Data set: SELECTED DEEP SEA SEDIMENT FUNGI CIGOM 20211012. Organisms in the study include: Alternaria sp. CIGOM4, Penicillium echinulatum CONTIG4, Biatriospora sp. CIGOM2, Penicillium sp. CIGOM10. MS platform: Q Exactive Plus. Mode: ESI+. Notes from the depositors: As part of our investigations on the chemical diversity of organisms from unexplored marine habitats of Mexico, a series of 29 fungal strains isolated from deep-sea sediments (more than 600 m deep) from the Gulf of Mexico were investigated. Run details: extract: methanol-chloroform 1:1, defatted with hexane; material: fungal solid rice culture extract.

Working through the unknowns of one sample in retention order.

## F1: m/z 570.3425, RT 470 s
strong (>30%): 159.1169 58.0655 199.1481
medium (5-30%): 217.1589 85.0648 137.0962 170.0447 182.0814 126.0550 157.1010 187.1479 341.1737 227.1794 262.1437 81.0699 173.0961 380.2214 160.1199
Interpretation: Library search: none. Formula candidates: C33H48NO7+ (96% of fragment height). Fragments with one fitting formula: 170.0447 C7H8NO4+, 157.1010 C12H13+, 137.0962 C9H13O+, 126.0550 C6H8NO2+, 85.0648 C5H9O+, 81.0699 C6H9+, 58.0655 C3H8N+.

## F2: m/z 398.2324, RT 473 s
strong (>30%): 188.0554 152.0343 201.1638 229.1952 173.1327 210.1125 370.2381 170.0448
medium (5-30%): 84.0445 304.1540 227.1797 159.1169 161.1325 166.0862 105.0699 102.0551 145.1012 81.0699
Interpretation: Ion C24H32NO4+, likely [M+H]+ of C24H31NO4; structure open. Likely class: Pyrrolines.
Chance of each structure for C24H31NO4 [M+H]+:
- Altercrasin E, CC=CC1C=C2C=CC3CC(C)CCC3C2(C)C(=O)C12C(=O)NC(C(C)O)C2=O (15%)
- CC=CC=CC1C=CC2CC(C)C=CC2C1(C)C(O)=C1C(=O)NC(C(C)O)C1=O (in silico) (10%)
- something else (75%)

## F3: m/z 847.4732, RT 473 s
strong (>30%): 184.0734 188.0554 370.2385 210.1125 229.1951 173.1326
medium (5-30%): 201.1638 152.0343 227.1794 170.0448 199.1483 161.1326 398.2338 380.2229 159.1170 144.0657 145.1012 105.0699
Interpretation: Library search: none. No confident formula. Fragments with one fitting formula: 170.0448 C7H8NO4+, 145.1012 C11H13+, 144.0657 C6H10NO3+, 105.0699 C8H9+.

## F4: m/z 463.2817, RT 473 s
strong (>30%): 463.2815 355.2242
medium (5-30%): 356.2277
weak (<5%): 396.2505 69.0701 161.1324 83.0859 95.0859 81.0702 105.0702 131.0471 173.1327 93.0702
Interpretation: Ion C28H40NaO4+, likely [M+Na]+ of C28H40O4; structure open.
Chance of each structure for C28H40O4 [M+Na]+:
- Jiangxienone, CC(C)C(C)C=CC(C)C1CCC2C(=CC(=O)OC3(C)CCC=CC3=O)C(=O)CCC21C (48%)
- something else (52%)

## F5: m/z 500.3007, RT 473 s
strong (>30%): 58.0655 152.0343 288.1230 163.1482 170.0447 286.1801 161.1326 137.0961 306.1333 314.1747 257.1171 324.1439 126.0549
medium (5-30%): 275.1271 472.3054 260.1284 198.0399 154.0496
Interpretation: Best ion formula, uncertain: C29H42NO6+.

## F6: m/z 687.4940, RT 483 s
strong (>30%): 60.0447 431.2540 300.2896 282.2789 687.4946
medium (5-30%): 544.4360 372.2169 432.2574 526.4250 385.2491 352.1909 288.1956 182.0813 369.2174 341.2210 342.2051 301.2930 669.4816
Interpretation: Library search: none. No confident formula. Fragments with one fitting formula: 60.0447 C2H6NO+.

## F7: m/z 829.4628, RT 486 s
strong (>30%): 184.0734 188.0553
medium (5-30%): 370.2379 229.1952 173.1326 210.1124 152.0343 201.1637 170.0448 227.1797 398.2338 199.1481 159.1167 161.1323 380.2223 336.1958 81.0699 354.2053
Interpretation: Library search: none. No confident formula. Fragments with one fitting formula: 170.0448 C7H8NO4+, 81.0699 C6H9+.

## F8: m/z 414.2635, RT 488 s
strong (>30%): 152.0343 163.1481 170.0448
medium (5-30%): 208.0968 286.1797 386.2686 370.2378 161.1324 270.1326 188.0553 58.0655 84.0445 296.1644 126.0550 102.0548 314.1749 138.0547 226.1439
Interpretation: Ion C25H36NO4+, likely [M+H]+ of C25H35NO4; structure open.
Chance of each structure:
- Phomasetin, CC=CC=CC1C(C)=CC2CC(C)CCC2C1(C)C(O)=C1C(=O)C(CO)N(C)C1=O as [M+H]+ (20%)
- Coniosetin, CC=CC=CC1C(C)=CC2CC(C)CCC2C1(C)C(O)=C1C(=O)C(C(C)O)N=C1O as [M+H]+ (18%)
- Melengestrol acetate, C=C1CC2C3C=C(C)C4=CC(=O)CCC4(C)C3CCC2(C)C1(OC(C)=O)C(C)=O as [M+NH4]+ (6%)
- CC=CC=CC1C(C)=CC2CC(C)CCC2C1(C)C(=O)C1=C(O)C(CO)N(C)C1=O as [M+H]+ (4%)
- something else (52%)

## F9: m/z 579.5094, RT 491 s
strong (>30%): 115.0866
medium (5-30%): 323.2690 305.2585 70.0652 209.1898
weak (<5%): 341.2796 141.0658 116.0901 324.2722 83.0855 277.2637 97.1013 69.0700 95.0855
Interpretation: Peaks explained: 341.2796 C19H37N2O3+, 323.2690 C19H35N2O2+, 305.2585 C19H33N2O+, 209.1898 C14H25O+, 115.0866 C5H11N2O+, 70.0652 C4H8N+. Best ion formula, uncertain: C35H67N2O4+. Likely class: Carboxylic acids and derivatives.

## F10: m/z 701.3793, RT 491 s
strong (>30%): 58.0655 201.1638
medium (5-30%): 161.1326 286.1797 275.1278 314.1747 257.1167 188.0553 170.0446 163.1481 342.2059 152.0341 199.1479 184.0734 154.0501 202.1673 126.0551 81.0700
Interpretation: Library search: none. Formula candidates: C41H53N2O8+ (100% of fragment height). Fragments with one fitting formula: 163.1481 C12H19+, 154.0501 C7H8NO3+, 126.0551 C6H8NO2+, 81.0700 C6H9+, 58.0655 C3H8N+.

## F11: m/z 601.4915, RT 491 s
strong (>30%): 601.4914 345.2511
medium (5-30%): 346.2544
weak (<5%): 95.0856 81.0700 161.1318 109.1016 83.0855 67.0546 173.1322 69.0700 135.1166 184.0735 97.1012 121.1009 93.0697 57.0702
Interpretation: Best ion formula, uncertain: C35H66N2NaO4+. Another ion of the same compound would help confirm this.

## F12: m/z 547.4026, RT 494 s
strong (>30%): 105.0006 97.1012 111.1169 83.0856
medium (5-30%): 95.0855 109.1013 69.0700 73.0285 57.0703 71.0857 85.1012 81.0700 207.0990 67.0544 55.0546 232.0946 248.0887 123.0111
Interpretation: Ion C30H59O6S+, likely [M+H]+ of C30H58O6S; structure open.
Chance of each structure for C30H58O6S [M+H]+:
- CCCCCCCCCCC(O)COC(=O)CCSCCC(=O)OCC(O)CCCCCCCCCC (in silico) (8%)
- O=C(CCSCCC(=O)OCCCCCCCCCCCCO)OCCCCCCCCCCCCO (in silico) (3%)
- something else (89%)

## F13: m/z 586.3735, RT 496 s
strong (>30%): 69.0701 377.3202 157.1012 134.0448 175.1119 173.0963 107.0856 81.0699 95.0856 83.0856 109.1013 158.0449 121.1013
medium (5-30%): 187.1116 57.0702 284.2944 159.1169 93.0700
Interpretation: Ion C34H52NO7+, likely [M+H]+ of C34H51NO7; structure open. Likely class: Steroids and steroid derivatives.

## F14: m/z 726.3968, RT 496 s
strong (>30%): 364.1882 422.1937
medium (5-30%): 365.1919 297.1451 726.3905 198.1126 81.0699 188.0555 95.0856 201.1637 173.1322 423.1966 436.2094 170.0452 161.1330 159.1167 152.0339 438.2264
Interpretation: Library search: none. No confident formula. Fragments with one fitting formula: 170.0452 C7H8NO4+, 152.0339 C7H6NO3+, 95.0856 C7H11+, 81.0699 C6H9+.

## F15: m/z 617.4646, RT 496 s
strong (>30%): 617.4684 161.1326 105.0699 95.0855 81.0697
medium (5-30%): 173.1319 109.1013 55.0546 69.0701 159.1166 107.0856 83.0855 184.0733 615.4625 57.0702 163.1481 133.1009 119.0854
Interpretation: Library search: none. No confident formula. Fragments with one fitting formula: 109.1013 C8H13+, 107.0856 C8H11+, 105.0699 C8H9+, 95.0855 C7H11+, 83.0855 C6H11+, 81.0697 C6H9+, 69.0701 C5H9+, 55.0546 C4H7+.
